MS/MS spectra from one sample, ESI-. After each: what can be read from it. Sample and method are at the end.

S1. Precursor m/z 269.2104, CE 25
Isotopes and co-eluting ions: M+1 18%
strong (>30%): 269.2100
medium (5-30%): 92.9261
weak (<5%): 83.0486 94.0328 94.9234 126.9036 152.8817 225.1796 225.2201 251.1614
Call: Tentative composition C16H29O3-. A better scan would help confirm this. Elutes at 18.5 min.

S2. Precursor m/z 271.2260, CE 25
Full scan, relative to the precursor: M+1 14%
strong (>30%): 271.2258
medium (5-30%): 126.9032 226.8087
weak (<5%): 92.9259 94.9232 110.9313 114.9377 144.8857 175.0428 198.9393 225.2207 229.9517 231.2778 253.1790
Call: Ion formula C16H31O3-; adduct and structure open. A better scan would help confirm this. Elutes at 18.8 min.

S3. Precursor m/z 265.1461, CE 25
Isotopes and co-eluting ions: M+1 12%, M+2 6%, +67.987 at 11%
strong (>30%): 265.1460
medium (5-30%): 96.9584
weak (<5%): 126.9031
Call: Likely inorganic or metal-containing ion. Elutes at 18.7 min.

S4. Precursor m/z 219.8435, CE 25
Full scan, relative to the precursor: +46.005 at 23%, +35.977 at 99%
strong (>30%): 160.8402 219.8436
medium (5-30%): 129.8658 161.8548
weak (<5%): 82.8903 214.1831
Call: Likely inorganic or metal-containing ion. A better scan would help confirm this. Elutes at 18.7 min.

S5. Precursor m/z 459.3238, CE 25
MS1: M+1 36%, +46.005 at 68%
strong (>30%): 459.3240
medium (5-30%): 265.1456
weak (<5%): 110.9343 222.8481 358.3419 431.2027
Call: Tentative composition C32H43O2-. This ion alone may not settle the call. Elutes at 18.6 min.

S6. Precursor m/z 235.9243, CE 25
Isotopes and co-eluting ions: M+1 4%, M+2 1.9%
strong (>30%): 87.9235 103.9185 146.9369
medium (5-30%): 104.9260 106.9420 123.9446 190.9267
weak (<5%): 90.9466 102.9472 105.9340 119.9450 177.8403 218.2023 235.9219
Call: Likely inorganic or metal-containing ion. Elutes at 18.8 min.

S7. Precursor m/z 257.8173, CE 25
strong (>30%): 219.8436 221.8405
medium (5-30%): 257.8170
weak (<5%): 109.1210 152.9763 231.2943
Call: Likely inorganic or metal-containing ion. A better scan would help confirm this. Elutes at 18.7 min.

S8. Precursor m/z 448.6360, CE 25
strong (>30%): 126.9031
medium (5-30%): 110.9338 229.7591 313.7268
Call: Likely inorganic or metal-containing ion. Elutes at 18.6 min.

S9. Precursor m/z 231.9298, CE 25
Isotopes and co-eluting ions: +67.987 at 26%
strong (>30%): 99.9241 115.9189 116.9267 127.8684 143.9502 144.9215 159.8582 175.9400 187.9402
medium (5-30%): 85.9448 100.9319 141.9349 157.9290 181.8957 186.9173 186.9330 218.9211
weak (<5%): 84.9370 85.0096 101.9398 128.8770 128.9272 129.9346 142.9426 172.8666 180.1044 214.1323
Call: Likely inorganic or metal-containing ion. Elutes at 18.8 min.

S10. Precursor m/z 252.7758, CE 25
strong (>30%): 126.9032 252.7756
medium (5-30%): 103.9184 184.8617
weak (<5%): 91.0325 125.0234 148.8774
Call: Likely inorganic or metal-containing ion. Elutes at 18.7 min.

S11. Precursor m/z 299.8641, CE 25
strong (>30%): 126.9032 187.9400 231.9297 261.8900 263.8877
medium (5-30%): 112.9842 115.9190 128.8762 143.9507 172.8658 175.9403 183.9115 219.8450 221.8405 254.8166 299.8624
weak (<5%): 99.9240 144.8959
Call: Likely inorganic or metal-containing ion. The spectrum may be mixed. Elutes at 18.7 min.

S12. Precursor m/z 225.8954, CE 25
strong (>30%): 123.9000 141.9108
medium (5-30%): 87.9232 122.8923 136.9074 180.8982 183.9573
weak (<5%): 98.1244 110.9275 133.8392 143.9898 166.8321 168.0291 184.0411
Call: Likely inorganic or metal-containing ion. Elutes at 18.8 min.

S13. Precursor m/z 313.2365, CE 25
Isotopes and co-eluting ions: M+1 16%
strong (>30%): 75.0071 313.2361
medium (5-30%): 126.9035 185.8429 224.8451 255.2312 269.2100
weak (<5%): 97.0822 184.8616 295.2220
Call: Tentative composition C18H33O4-. A better scan would help confirm this. Elutes at 18.7 min.

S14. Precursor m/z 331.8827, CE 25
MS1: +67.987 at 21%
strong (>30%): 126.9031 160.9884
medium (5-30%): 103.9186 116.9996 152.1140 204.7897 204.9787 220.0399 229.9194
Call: Likely inorganic or metal-containing ion. Elutes at 18.8 min.

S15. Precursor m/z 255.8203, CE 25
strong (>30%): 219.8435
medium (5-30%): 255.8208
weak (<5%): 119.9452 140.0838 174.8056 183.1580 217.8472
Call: Likely inorganic or metal-containing ion. Elutes at 18.5 min.

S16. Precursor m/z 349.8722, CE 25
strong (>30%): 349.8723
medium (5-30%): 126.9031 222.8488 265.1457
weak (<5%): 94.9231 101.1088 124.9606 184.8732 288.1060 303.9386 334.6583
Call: Likely inorganic or metal-containing ion. Elutes at 18.5 min.

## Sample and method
Species: Mus musculus
Instrument: Thermo Q Exactive Plus Orbitrap
Time: 16 weeks
Treatment: normal diet
Material: liver
Method: negative mode, reversed phase C18
Genotype: wild type
Run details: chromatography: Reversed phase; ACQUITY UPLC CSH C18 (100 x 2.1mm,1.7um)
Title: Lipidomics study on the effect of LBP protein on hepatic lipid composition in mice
